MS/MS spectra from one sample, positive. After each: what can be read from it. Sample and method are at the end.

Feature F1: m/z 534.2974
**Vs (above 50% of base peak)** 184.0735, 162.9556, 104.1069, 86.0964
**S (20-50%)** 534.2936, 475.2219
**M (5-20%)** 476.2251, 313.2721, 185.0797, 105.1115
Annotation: Probably LPC 16:0 or its isomer PC O-16:0, C24H50NO7P, as [M+K]+. RT 3.6 min.
Assigned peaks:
- 86.0964: C5H12N+
- 104.1069: C5H14NO+
- 162.9556: C2H5KO4P+
- 313.2721: C19H37O3+
- 475.2219: C21H41KO7P+ (loss of C3H9N)
- 534.2936: C24H50KNO7P+ (precursor)

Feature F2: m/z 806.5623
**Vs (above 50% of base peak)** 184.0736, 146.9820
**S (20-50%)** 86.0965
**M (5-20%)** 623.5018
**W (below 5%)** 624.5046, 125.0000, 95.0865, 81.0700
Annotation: Best ion formula, uncertain: C44H82NNaO8P+. Likely class: Glycerophospholipids. A better scan would help confirm this. RT 4.4 min.
Assigned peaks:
- 81.0700: C6H9+
- 86.0965: C5H12N+
- 95.0865: C7H11+
- 146.9820: C2H5NaO4P+

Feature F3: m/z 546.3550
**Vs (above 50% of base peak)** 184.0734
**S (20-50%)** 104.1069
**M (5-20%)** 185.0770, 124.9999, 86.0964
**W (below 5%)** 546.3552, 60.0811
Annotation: Probably LPC 20:3, C28H52NO7P, as [M+H]+. RT 3.7 min.
Assigned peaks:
- 86.0964: C5H12N+
- 104.1069: C5H14NO+
- 124.9999: C2H6O4P+
- 184.0734: C5H15NO4P+
- 546.3552: C28H53NO7P+ (precursor)

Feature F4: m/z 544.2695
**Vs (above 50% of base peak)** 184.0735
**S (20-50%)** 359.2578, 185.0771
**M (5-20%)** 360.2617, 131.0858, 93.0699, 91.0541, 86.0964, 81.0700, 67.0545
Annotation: Best ion formula, uncertain: C24H44NNaO9P+. Another ion of the same compound would help confirm this. RT 3.2 min.
Assigned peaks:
- 67.0545: C5H7+
- 81.0700: C6H9+
- 86.0964: C5H12N+
- 91.0541: C7H7+
- 93.0699: C7H9+
- 131.0858: C10H11+

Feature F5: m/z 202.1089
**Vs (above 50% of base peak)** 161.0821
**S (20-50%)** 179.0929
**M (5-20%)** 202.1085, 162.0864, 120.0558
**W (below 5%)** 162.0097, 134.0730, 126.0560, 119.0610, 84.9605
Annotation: Ion formula C10H12N5+; adduct and structure open. A better scan would help confirm this. RT 3.1 min.
Assigned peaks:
- 120.0558: C6H6N3+ (loss of C4H6N2)
- 161.0821: C8H9N4+ (loss of C2H3N)
- 202.1085: C10H12N5+ (precursor)

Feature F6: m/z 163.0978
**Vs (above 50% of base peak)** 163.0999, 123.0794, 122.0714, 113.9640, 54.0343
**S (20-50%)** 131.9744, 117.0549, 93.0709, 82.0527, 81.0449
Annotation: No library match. Formula: undetermined. Precursor loses C2H6O to 117.0549. Low-mass fragments fit 117.0549 C5H9O3+, 81.0449 C4H5N2+, 54.0343 C3H4N+. RT 4.0 min.

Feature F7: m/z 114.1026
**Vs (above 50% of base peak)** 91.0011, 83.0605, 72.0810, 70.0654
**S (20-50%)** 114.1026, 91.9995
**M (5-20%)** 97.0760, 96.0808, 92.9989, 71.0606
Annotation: Likely formula C5H11N3 ([M+H]+, ion C5H12N3+). RT 4.4 min.
Assigned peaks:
- 70.0654: C4H8N+ (loss of CH4N2)
- 71.0606: C3H7N2+ (loss of C2H5N)
- 72.0810: C4H10N+ (loss of CH2N2)
- 83.0605: C4H7N2+ (loss of CH5N)
- 97.0760: C5H9N2+ (loss of NH3)
- 114.1026: C5H12N3+ (precursor)

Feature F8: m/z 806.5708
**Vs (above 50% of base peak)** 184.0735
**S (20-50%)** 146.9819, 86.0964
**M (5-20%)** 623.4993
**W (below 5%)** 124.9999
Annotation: Best ion formula, uncertain: C44H82NNaO8P+. Likely class: Glycerophospholipids. RT 4.8 min.
Assigned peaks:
- 86.0964: C5H12N+
- 146.9819: C2H5NaO4P+

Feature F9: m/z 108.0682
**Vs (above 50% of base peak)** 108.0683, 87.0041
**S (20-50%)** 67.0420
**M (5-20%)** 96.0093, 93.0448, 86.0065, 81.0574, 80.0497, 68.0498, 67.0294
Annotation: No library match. Formula: undetermined. Precursor loses HCN to 81.0574. Low-mass fragments fit 80.0497 C5H6N+, 68.0498 C4H6N+, 67.0294 C3H3N2+. RT 4.0 min.

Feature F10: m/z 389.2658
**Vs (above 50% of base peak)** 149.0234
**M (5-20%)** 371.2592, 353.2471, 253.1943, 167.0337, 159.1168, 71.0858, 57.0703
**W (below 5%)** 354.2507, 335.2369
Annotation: Likely formula C24H36O4 ([M+H]+, ion C24H37O4+). RT 4.8 min.
Assigned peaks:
- 57.0703: C4H9+
- 71.0858: C5H11+
- 149.0234: C8H5O3+
- 159.1168: C12H15+
- 167.0337: C8H7O4+
- 253.1943: C19H25+
- 353.2471: C24H33O2+ (loss of 2 H2O)
- 371.2592: C24H35O3+ (loss of H2O)

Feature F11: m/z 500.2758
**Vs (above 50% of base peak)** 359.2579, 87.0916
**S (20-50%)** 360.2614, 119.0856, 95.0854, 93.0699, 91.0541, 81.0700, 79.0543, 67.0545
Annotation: Ion formula C25H43NO7P+; adduct and structure open. Likely class: Glycerophospholipids. RT 3.2 min.
Assigned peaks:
- 67.0545: C5H7+
- 79.0543: C6H7+
- 81.0700: C6H9+
- 91.0541: C7H7+
- 93.0699: C7H9+
- 95.0854: C7H11+
- 119.0856: C9H11+
- 359.2579: C23H35O3+

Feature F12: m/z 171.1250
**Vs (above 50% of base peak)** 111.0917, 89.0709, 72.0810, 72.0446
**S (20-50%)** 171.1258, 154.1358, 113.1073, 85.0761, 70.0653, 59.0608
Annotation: Likely formula C7H14N4O ([M+H]+, ion C7H15N4O+). RT 4.9 min.
Assigned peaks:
- 59.0608: C2H7N2+
- 70.0653: C4H8N+
- 72.0446: C3H6NO+ (loss of C4H9N3)
- 72.0810: C4H10N+ (loss of C3H5N3O)
- 85.0761: C4H9N2+ (loss of C3H6N2O)
- 89.0709: C3H9N2O+ (loss of C4H6N2)
- 111.0917: C6H11N2+ (loss of CH4N2O)
- 113.1073: C6H13N2+ (loss of CH2N2O)
- 171.1258: C7H15N4O+ (precursor)

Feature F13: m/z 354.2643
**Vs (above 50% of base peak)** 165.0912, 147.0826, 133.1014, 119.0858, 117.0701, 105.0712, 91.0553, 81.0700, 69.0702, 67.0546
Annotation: Likely formula C20H32O4 ([M+NH4]+, ion C20H36NO4+). Likely class: Fatty Acyls. RT 3.6 min.
Assigned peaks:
- 67.0546: C5H7+
- 69.0702: C5H9+
- 81.0700: C6H9+
- 91.0553: C7H7+
- 105.0712: C8H9+
- 117.0701: C9H9+
- 119.0858: C9H11+
- 133.1014: C10H13+
- 165.0912: C10H13O2+

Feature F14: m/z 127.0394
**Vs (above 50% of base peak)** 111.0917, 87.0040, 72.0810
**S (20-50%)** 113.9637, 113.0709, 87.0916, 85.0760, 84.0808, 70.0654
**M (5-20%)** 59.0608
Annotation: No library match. Formula: undetermined. RT 4.7 min.

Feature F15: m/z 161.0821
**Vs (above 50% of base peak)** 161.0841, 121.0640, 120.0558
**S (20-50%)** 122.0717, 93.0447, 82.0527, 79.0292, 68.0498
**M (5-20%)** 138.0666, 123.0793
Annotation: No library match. Candidate ion formulas, none certain: C8H9N4+, score 0.82. The first would be C8H8N4 as [M+H]+. If C8H9N4+: main product ions: 122.0717 C6H8N3+, 120.0558 C6H6N3+, 93.0447 C5H5N2+, 79.0292 C4H3N2+, 68.0498 C4H6N+. RT 4.3 min.

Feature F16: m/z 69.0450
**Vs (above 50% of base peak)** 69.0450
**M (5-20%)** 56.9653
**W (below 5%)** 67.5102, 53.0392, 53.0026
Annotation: Best ion formula, uncertain: C3H5N2+. RT 4.1 min.

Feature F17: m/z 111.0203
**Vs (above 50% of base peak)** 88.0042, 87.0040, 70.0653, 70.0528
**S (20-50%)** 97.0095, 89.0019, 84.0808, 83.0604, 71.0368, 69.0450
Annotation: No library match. Formula: undetermined. RT 4.7 min.

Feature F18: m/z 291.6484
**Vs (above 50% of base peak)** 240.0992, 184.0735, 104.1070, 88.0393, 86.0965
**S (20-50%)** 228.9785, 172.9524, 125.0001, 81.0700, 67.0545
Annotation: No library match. Formula: undetermined. Low-mass fragments fit 88.0393 C3H6NO2+, 86.0965 C5H12N+, 81.0700 C6H9+, 67.0545 C5H7+. RT 3.4 min.

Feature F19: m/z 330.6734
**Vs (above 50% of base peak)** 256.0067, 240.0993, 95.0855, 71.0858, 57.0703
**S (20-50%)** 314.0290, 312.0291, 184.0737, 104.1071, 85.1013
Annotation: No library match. Formula: undetermined. Low-mass fragments fit 104.1071 C5H14NO+, 95.0855 C7H11+, 85.1013 C6H13+, 71.0858 C5H11+, 57.0703 C4H9+. RT 4.2 min.

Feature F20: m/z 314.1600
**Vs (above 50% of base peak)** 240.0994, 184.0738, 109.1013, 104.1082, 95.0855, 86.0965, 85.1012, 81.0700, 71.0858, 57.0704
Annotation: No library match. Candidate ion formulas, none certain: C15H24NO6+, score 0.48. Low-mass fragments fit 109.1013 C8H13+, 104.1082 C5H14NO+, 95.0855 C7H11+, 86.0965 C5H12N+, 85.1012 C6H13+, 81.0700 C6H9+, 71.0858 C5H11+, 57.0704 C4H9+. RT 4.2 min.

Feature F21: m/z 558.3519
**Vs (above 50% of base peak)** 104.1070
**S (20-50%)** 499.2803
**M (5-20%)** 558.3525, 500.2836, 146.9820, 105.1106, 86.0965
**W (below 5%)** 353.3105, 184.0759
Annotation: Tentatively the lipid LPC 19:1 (C27H54NO7P, [M+Na]+). RT 4.1 min.
Assigned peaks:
- 86.0965: C5H12N+
- 104.1070: C5H14NO+
- 146.9820: C2H5NaO4P+
- 499.2803: C24H45NaO7P+ (loss of C3H9N)
- 558.3525: C27H54NNaO7P+ (precursor)

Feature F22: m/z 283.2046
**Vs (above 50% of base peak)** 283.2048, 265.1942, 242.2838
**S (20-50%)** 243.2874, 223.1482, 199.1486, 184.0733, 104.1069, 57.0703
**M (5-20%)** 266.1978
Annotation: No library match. Formula: undetermined. Precursor loses H2O to 265.1942. Low-mass fragments fit 104.1069 C5H14NO+, 57.0703 C4H9+. RT 3.8 min.

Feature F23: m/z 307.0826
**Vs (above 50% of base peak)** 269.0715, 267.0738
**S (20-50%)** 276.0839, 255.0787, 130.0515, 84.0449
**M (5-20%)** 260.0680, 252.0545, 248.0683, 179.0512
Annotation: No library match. Formula: undetermined. Low-mass fragments fit 84.0449 C4H6NO+. RT 3.1 min.

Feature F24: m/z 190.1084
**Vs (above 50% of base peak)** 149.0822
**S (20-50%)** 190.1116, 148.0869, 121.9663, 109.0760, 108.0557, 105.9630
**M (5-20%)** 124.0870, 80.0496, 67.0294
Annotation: Best ion formula, uncertain: C9H12N5+. RT 4.8 min.
Assigned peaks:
- 67.0294: C3H3N2+
- 80.0496: C5H6N+
- 108.0557: C5H6N3+ (loss of C4H6N2)
- 109.0760: C6H9N2+ (loss of C3H3N3)
- 124.0870: C6H10N3+ (loss of C3H2N2)
- 148.0869: C8H10N3+ (loss of CH2N2)
- 149.0822: C7H9N4+ (loss of C2H3N)

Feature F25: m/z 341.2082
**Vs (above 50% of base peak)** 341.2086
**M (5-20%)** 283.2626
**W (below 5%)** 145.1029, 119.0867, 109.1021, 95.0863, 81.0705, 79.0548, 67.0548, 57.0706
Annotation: Likely formula C20H30O3 ([M+Na]+, ion C20H30NaO3+). A better scan would help confirm this. RT 4.1 min.
Assigned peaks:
- 57.0706: C4H9+
- 67.0548: C5H7+
- 79.0548: C6H7+
- 81.0705: C6H9+
- 95.0863: C7H11+
- 109.1021: C8H13+
- 119.0867: C9H11+
- 341.2086: C20H30NaO3+ (precursor)

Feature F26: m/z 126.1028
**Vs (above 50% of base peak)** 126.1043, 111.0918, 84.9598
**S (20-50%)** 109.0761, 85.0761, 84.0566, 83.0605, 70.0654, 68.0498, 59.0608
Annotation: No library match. Formula: undetermined. Precursor loses NH3 to 109.0761, C3H6 to 84.0566. Low-mass fragments fit 111.0918 C6H11N2+, 109.0761 C6H9N2+, 85.0761 C4H9N2+, 83.0605 C4H7N2+, 70.0654 C4H8N+, 68.0498 C4H6N+, 59.0608 C2H7N2+. RT 4.1 min.

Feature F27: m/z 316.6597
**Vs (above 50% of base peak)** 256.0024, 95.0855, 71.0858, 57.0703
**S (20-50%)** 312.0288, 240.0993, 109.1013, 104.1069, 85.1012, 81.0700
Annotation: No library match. Formula: undetermined. Low-mass fragments fit 109.1013 C8H13+, 104.1069 C5H14NO+, 95.0855 C7H11+, 85.1012 C6H13+, 81.0700 C6H9+, 71.0858 C5H11+, 57.0703 C4H9+. RT 3.6 min.

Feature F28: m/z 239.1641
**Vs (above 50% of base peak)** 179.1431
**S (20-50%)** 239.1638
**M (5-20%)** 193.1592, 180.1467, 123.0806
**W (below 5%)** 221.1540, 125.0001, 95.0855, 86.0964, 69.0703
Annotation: [M+H]+ of C14H22O3; a weak lead is 3,4-Dimethyl-5-pentyl-2-furanpropanoic acid, CCCCCc1oc(CCC(=O)O)c(C)c1C or something close to it. RT 3.8 min.
Assigned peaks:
- 95.0855: C7H11+
- 123.0806: C8H11O+
- 179.1431: C12H19O+ (loss of C2H4O2)
- 193.1592: C13H21O+ (loss of CH2O2)
- 221.1540: C14H21O2+ (loss of H2O)
- 239.1638: C14H23O3+ (precursor)
Structure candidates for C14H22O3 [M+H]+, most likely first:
- 3,4-Dimethyl-5-pentyl-2-furanpropanoic acid, CCCCCc1oc(CCC(=O)O)c(C)c1C 0.43
- other 0.57

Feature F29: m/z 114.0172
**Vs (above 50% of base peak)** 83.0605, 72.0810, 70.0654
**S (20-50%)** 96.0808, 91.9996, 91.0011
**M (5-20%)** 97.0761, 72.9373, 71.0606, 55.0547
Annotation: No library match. Formula: undetermined. RT 4.5 min.

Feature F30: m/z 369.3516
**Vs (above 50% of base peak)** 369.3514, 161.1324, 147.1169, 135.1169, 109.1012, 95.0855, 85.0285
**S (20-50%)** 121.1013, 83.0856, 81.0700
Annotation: Ion formula C27H45+; adduct and structure open. Likely class: Steroids and steroid derivatives. RT 3.2 min.
Assigned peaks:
- 81.0700: C6H9+
- 83.0856: C6H11+
- 95.0855: C7H11+
- 109.1012: C8H13+
- 121.1013: C9H13+
- 135.1169: C10H15+
- 147.1169: C11H15+
- 161.1324: C12H17+
- 369.3514: C27H45+ (precursor)

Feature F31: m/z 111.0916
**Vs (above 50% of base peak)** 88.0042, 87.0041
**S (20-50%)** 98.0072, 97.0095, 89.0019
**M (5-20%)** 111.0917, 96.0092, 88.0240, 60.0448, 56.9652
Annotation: Ion formula C6H11N2+; adduct and structure open. A better scan would help confirm this. Much of the strong signal is not assigned to this ion. RT 3.3 min.

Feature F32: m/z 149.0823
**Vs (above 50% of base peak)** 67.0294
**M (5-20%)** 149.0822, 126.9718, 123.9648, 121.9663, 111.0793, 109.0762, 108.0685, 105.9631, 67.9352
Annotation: Likely formula C7H8N4 ([M+H]+, ion C7H9N4+). RT 4.1 min.
Assigned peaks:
- 67.0294: C3H3N2+ (loss of C4H6N2)
- 109.0762: C6H9N2+ (loss of CN2)
- 149.0822: C7H9N4+ (precursor)
Structure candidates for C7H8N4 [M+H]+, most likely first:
- (2,6-dimethylpyrimidin-4-yl)cyanamide, Cc1cc(NC#N)nc(C)n1 0.40
- (4,6-Dimethylpyrimidin-2-yl)cyanamide, Cc1cc(C)nc(NC#N)n1 0.14
- 5,7-dimethyl-[1,2,4]triazolo[1,5-a]pyrimidine, Cc1cc(C)n2ncnc2n1 0.10
- other 0.36

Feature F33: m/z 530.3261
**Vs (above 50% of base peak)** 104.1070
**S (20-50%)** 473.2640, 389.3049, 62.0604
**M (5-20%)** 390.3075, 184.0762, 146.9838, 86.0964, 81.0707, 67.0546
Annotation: Ion formula C27H49NO7P+; adduct and structure open. Likely class: Glycerophospholipids. A better scan would help confirm this. RT 3.8 min.
Assigned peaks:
- 62.0604: C2H8NO+
- 67.0546: C5H7+
- 81.0707: C6H9+
- 86.0964: C5H12N+
- 104.1070: C5H14NO+
- 146.9838: C4H4O4P+
- 184.0762: C12H10NO+
- 389.3049: C25H41O3+
- 473.2640: C24H42O7P+ (loss of C3H7N)

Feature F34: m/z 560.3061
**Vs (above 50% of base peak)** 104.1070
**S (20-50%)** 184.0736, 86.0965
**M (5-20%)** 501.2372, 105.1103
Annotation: Probably LPC 18:1, C26H52NO7P, as [M+K]+. RT 3.9 min.
Assigned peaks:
- 86.0965: C5H12N+
- 104.1070: C5H14NO+
- 501.2372: C23H43KO7P+ (loss of C3H9N)

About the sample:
Species: Mus musculus
Acquired on: Q-Exactive
Preparation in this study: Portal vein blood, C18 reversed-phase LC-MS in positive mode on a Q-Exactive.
Material: portal vein blood
Latitude and longitude as deposited: 32.84 N, 117.26 W
Time: 6 weeks
Genotype: LDLR knockout
Treatment: intermittent hypoxia (IHH)
Medium: high-fat diet
Method: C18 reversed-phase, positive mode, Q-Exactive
Dataset: Mouse Blood Metabolites
Accession: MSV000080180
